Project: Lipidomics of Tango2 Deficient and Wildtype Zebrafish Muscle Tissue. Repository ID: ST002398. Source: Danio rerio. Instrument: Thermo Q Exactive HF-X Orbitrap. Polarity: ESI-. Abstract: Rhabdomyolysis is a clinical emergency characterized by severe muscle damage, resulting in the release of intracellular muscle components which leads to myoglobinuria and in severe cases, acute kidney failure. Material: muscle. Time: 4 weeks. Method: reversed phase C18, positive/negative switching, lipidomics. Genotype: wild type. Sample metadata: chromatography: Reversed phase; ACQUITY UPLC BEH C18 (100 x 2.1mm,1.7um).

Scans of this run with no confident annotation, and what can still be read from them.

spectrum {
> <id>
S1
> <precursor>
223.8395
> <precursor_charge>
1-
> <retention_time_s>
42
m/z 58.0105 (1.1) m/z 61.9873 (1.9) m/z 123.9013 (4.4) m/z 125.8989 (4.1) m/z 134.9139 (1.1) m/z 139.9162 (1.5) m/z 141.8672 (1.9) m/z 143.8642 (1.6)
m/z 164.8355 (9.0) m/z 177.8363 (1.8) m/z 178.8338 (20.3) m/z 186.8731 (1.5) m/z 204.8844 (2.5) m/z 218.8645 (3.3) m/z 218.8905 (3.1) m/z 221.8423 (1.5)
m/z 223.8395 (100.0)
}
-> Likely inorganic or metal-containing ion. Estimated probability 0.80.

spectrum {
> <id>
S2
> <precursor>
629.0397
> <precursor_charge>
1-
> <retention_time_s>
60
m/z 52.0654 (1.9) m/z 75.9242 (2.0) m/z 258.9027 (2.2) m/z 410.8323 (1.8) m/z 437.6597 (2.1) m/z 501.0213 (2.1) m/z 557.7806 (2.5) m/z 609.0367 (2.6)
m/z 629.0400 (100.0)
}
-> Likely inorganic or metal-containing ion. Estimated probability 0.65.

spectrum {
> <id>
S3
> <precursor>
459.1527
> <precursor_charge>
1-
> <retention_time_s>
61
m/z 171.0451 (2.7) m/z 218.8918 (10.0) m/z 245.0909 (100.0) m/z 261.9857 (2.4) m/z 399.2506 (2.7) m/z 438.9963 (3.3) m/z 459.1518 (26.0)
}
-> Ranked ion formulas (unconfirmed): C21H23N4O8- (59% of fragment height).

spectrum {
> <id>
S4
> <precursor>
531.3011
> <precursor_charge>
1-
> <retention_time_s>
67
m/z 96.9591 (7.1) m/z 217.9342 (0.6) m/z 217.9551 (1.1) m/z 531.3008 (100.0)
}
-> Ion formula probably C27H47O8S-.

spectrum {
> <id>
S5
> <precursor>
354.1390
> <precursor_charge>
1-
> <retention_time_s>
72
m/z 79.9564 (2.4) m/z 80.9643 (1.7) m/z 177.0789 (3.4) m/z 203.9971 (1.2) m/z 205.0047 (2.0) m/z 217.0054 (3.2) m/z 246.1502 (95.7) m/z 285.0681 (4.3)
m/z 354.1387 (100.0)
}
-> Ranked ion formulas (unconfirmed): C17H24NO5S- (65% of fragment height); C19H21N3O2P- (71% of fragment height).

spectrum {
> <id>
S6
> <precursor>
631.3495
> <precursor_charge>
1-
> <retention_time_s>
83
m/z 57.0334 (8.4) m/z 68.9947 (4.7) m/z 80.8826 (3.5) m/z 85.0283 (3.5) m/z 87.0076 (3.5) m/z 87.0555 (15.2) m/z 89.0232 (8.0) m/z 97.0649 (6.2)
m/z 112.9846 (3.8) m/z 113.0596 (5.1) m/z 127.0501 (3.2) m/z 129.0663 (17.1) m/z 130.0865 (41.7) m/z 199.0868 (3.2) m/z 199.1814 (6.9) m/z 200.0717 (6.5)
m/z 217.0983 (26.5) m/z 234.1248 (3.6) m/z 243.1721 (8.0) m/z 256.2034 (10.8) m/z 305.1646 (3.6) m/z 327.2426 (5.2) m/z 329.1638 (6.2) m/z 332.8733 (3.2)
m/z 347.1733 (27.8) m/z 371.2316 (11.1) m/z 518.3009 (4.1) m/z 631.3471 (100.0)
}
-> Fragments: 371.2316 C17H31N4O5-, 256.2034 C13H26N3O2-, 243.1721 C12H23N2O3-. Ion formula probably C31H47N6O8-. Estimated probability 0.66.

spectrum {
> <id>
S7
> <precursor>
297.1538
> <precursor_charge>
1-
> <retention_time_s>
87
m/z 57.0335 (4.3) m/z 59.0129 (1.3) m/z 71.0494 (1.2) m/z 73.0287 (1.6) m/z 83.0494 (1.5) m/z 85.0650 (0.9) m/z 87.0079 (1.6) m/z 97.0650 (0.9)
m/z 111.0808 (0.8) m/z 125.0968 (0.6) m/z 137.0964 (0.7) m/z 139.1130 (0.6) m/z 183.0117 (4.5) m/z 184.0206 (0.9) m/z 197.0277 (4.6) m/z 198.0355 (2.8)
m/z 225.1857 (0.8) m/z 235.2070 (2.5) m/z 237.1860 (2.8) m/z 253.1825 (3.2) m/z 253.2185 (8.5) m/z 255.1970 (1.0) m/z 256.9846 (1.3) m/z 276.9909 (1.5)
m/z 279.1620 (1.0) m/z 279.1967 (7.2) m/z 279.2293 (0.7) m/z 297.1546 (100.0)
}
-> Composition C16H25O3S-; not identified further. This scan alone may not settle the call. The spectrum may be mixed.

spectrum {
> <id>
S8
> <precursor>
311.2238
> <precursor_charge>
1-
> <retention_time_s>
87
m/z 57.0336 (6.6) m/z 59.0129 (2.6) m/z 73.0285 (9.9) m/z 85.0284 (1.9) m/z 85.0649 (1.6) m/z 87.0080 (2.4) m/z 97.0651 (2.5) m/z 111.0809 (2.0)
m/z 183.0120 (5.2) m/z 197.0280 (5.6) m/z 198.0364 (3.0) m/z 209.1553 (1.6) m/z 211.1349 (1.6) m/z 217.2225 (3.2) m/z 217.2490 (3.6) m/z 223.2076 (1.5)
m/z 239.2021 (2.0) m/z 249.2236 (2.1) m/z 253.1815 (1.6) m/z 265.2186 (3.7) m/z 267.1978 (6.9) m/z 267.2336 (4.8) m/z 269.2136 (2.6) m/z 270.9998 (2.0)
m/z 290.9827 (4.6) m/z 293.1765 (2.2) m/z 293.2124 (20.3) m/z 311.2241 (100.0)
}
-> Main product ions: 269.2136 C16H29O3-, 267.2336 C17H31O2-, 267.1978 C16H27O3-, 265.2186 C17H29O2-, 249.2236 C17H29O-, 239.2021 C15H27O2-. Ion formula probably C18H31O4-. The spectrum may be mixed.

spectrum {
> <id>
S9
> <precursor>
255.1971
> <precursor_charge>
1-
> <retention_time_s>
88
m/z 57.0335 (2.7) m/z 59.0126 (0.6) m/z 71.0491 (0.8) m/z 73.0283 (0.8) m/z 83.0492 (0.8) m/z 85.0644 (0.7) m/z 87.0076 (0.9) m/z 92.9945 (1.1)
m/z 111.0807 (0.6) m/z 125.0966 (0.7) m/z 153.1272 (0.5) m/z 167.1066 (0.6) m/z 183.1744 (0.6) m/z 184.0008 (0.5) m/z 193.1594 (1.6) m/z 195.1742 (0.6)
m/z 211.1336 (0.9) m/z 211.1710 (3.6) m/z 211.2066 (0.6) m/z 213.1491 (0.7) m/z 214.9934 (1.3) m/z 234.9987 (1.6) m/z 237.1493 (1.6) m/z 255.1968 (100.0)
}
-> Ion formula probably C15H27O3-.

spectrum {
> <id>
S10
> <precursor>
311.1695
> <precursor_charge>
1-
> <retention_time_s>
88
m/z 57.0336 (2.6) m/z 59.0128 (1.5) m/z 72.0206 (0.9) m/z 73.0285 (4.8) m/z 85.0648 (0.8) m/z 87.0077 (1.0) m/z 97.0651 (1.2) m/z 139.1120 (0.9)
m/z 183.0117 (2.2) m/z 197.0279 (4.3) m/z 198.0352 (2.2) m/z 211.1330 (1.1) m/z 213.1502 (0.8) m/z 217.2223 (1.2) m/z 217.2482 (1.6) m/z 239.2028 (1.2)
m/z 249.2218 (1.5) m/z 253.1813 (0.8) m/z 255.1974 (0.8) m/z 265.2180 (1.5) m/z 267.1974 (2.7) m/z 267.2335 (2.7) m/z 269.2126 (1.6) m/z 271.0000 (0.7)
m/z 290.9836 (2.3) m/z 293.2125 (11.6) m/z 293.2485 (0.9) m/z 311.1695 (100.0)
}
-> Fragments: 267.1974 C16H27O3-, 253.1813 C15H25O3-, 239.2028 C15H27O2-, 213.1502 C12H21O3-, 197.0279 C9H9O3S-. C17H27O3S-; most likely C17H28O3S as [M-H]-. No structure assigned. The spectrum may be mixed.

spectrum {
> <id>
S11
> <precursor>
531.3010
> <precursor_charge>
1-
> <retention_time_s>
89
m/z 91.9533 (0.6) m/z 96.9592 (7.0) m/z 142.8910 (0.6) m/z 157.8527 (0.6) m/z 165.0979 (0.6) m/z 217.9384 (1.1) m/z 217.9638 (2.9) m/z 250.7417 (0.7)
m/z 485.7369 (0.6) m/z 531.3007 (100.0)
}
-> Ion formula probably C27H47O8S-.

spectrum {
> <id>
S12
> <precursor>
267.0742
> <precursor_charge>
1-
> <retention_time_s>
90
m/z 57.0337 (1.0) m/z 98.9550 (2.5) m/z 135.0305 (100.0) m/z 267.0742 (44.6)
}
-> Tentatively Inosine, O=c1nc[nH]c2c1ncn2C1OC(CO)C(O)C1O or a related isomer (C10H12N4O5, [M-H]-). Estimated probability 0.52.
Structure candidates for C10H12N4O5 [M-H]-, most likely first: Inosine, O=c1nc[nH]c2c1ncn2C1OC(CO)C(O)C1O: 0.41; not listed: 0.59

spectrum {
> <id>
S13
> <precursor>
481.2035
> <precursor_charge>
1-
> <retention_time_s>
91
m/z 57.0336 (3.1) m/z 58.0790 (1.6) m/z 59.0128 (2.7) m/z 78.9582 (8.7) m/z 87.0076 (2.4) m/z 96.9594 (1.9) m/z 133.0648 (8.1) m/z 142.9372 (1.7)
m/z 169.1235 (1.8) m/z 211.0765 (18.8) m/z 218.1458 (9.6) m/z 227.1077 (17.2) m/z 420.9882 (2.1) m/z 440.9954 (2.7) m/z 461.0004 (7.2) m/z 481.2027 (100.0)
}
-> Fragment formulas: 211.0765 C14H11O2-, 169.1235 C10H17O2-. [M-H]- of C31H30O5; best candidate, uncertain: bis[4-[2-(4-hydroxyphenyl)propan-2-yl]phenyl] carbonate, CC(C)(c1ccc(O)cc1)c1ccc(OC(=O)Oc2ccc(C(C)(C)c3ccc(O)cc3)cc2)cc1.

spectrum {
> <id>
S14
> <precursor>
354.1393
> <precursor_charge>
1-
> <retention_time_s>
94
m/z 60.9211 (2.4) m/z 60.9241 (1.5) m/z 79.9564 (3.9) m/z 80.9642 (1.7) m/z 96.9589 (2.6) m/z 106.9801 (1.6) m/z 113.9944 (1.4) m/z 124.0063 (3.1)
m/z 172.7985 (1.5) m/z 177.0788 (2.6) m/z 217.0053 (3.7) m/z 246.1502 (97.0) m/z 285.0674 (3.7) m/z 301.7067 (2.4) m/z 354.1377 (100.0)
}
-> Ranked ion formulas (unconfirmed): C17H24NO5S- (39% of fragment height).

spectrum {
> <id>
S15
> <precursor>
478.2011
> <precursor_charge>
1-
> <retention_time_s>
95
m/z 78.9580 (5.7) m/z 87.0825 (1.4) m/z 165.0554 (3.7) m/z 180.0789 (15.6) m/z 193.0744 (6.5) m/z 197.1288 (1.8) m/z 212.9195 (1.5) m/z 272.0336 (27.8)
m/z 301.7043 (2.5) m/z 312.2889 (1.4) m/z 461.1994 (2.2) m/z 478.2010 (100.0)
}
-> Main product ions: 272.0336 C10H11NO6P-, 87.0825 C5H11O-. Ion formula probably C24H33NO7P-. Estimated probability 0.50.

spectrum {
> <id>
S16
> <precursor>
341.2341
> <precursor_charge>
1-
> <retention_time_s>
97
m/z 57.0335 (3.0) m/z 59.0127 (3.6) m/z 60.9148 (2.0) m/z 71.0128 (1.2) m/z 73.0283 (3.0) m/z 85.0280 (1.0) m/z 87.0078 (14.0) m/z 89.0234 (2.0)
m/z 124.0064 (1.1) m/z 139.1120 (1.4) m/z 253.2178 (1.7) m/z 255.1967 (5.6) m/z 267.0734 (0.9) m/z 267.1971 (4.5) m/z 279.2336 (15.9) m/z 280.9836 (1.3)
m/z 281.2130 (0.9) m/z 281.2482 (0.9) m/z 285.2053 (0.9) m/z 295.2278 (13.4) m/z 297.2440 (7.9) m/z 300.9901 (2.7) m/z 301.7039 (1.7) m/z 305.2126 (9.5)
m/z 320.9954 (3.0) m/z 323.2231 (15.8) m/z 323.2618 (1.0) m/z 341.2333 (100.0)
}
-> Ion formula probably C19H33O5-. This scan alone may not settle the call. Estimated probability 0.69.

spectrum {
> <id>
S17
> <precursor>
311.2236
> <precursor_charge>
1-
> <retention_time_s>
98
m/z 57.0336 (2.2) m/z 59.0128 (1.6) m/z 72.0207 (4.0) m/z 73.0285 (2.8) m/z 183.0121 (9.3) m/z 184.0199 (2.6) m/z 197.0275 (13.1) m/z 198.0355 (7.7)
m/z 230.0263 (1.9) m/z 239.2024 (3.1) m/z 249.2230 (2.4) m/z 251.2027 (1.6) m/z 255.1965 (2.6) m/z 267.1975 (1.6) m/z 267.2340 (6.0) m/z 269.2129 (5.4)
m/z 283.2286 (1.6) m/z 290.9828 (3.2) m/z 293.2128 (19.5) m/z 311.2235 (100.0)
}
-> Fragments: 293.2128 C18H29O3-, 269.2129 C16H29O3-, 267.2340 C17H31O2-, 267.1975 C16H27O3-, 249.2230 C17H29O-, 239.2024 C15H27O2-. Ion formula probably C18H31O4-. The spectrum may be mixed.

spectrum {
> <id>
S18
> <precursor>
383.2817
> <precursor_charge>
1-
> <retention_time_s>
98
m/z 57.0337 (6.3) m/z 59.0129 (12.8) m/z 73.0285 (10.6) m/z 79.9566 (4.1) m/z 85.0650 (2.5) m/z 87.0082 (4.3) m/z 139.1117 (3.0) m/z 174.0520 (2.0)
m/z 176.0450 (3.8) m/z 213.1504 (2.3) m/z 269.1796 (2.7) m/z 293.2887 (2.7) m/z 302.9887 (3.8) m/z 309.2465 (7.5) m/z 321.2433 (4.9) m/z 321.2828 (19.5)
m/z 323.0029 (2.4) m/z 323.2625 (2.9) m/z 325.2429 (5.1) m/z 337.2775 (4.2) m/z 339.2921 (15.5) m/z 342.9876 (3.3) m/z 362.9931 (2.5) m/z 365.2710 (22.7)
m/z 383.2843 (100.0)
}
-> Composition C22H39O5-; not identified further. This scan alone may not settle the call.

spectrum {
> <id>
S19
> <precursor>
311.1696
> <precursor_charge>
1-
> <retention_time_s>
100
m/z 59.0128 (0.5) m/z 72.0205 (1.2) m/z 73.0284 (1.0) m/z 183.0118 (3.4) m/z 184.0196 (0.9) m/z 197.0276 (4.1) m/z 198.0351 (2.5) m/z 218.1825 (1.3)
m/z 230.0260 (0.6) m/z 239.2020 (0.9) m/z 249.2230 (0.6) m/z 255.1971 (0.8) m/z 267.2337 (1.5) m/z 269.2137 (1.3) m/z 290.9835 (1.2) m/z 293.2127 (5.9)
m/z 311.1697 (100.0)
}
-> C17H27O3S-; most likely C17H28O3S as [M-H]-. No structure assigned.
